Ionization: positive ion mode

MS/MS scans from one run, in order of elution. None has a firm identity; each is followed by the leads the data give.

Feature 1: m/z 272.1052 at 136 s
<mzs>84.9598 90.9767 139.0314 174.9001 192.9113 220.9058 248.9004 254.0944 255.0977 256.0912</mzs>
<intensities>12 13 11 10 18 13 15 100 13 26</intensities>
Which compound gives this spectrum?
Likely formula C13H18ClNO3 ([M+H]+, ion C13H19ClNO3+). Some main peaks are unassigned, so the spectrum may be mixed.

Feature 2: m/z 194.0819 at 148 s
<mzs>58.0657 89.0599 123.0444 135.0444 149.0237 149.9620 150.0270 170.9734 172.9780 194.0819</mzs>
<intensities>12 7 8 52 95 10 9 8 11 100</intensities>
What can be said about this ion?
Precursor loses C2H7N to 149.0237. Tentative formulas, best first: C10H12NO3+ (score 0.52, explains 50%). If right, neutral C10H11NO3, [M+H]+. Under C10H12NO3+: fragments: 149.0237 C8H5O3+, 135.0444 C8H7O2+, 123.0444 C7H7O2+, 89.0599 C4H9O2+, 58.0657 C3H8N+. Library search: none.

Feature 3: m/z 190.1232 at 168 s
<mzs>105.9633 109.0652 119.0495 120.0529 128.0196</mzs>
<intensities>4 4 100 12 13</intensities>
<ion>"" "C7H9O+" "C8H7O+" "" ""</ion>
What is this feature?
Ion formula probably C12H16NO+. Likely class: Benzene and substituted derivatives. Estimated probability 0.80.
